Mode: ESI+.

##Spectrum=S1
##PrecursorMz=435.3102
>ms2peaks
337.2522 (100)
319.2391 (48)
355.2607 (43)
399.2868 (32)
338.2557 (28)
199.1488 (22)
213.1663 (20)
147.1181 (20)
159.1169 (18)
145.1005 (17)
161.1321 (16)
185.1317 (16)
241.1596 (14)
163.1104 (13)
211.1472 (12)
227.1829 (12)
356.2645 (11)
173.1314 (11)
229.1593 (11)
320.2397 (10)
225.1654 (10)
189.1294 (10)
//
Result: Peaks explained: 337.2522 C24H33O+, 199.1488 C15H19+, 159.1169 C12H15+, 145.1005 C11H13+. Tentative composition C26H43O5+. tR 5.3 min.

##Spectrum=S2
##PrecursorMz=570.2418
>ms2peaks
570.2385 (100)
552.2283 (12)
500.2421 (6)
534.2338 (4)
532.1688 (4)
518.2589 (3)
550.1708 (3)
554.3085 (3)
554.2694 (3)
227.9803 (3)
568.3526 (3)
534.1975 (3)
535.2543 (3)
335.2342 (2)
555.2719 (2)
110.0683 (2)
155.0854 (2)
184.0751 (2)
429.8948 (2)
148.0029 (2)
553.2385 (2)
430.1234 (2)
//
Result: Low-mass fragments fit 155.0854 C12H11+. tR 4.0 min.

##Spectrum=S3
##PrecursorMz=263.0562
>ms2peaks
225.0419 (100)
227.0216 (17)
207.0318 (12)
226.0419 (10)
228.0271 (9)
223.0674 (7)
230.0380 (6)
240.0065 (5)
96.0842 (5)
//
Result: Reads as siloxane background ion. tR 4.7 min.

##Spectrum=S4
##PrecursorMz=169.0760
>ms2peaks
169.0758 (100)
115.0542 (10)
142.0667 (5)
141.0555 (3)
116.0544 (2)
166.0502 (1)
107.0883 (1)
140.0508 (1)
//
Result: Ion formula C11H9N2+; adduct and structure open. A better scan would help confirm this. tR 2.6 min.

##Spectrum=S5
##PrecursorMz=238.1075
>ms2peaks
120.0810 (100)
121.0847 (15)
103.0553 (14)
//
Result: Formula candidates: C12H16NO4+ 0.82. Top candidate: [M+H]+ of C12H15NO4. Low-mass fragments fit 120.0810 C8H10N+. tR 3.1 min.

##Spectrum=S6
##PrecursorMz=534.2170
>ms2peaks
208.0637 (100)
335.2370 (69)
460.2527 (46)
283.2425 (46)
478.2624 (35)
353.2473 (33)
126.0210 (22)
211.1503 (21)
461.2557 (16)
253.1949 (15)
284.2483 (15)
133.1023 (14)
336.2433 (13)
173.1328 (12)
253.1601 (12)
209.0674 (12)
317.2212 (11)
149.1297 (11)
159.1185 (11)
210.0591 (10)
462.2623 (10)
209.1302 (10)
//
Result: Low-mass fragments fit 173.1328 C13H17+. tR 3.6 min.

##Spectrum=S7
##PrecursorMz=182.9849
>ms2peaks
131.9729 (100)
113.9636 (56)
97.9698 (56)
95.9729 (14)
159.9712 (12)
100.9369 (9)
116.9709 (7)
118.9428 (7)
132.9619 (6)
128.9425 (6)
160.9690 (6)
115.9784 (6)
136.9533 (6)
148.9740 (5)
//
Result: Reads as inorganic or metal-containing ion. tR 1.4 min.

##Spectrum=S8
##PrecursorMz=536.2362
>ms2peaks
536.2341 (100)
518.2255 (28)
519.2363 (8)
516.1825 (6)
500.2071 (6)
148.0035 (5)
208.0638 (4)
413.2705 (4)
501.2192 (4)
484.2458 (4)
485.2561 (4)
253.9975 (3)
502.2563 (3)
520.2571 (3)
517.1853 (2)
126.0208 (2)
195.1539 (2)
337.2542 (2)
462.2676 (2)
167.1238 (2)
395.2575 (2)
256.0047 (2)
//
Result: Peaks explained: 518.2255 C27H33N3NaO6+, 395.2575 C26H35O3+. Tentative composition C27H35N3NaO7+. tR 4.3 min.

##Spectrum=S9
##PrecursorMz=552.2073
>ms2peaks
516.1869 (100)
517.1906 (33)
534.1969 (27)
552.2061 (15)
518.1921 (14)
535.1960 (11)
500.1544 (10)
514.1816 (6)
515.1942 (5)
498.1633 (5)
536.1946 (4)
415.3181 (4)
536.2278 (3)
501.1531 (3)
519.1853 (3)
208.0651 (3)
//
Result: Neutral losses: H2O to 534.1969, 2 H2O to 516.1869. tR 4.3 min.

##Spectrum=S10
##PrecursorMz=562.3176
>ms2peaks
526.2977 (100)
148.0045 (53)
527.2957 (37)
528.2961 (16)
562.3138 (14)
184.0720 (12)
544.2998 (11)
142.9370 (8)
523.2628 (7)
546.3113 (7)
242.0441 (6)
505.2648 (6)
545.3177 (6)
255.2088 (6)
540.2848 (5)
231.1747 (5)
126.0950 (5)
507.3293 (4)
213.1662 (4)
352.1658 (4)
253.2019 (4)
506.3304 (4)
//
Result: Assigned ions: 231.1747 C16H23O+, 213.1662 C13H25S+, 148.0045 C2H7NNaO3S+. Tentative composition C29H49NNaO6S+. tR 5.2 min.

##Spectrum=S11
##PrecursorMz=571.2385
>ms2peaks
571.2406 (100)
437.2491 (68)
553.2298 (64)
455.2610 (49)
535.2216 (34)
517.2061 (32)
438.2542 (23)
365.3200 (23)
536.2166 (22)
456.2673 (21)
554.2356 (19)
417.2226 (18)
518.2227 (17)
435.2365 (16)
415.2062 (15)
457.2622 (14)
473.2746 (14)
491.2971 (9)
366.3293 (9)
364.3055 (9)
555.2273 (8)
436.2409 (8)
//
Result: Neutral losses: 3 H2O to 517.2061. tR 5.2 min.

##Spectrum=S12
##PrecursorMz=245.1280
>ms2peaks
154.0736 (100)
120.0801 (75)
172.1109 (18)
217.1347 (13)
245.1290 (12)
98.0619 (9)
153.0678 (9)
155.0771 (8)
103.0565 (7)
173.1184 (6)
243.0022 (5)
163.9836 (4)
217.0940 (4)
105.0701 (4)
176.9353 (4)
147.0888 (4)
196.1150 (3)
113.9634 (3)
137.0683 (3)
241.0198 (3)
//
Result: Formula candidates: C14H17N2O2+ 0.55. Assuming C14H17N2O2+: main product ions: 172.1109 C12H14N+, 120.0801 C8H10N+. tR 3.1 min.

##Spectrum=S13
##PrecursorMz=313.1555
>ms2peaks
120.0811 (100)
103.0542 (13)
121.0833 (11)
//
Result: Formula candidates: C18H21N2O3+ 0.25. Low-mass fragments fit 120.0811 C8H10N+, 103.0542 C8H7+. tR 3.1 min.

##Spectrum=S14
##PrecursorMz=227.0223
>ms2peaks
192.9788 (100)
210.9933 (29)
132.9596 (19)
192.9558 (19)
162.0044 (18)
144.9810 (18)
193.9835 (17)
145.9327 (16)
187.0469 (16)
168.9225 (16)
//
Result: Reads as inorganic or metal-containing ion. tR 2.4 min.

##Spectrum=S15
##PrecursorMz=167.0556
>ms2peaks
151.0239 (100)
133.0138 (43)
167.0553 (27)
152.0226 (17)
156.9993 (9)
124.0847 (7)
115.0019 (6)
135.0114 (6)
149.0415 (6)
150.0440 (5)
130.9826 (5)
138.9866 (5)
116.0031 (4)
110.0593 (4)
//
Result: Formula candidates: C6H15OS2+ 0.48. tR 3.1 min.

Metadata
Organism listed for the study: Chordata
Mass spectrometer: maXis
Run details: animal group: birds; extract: methanol (100%); method: C18 reverse phase, ESI positive, maXis Impact HD; material: feces (bile acid extract); health: no disease reported
Title: TEST Bile Acids
Tags: Bile Acids
Repository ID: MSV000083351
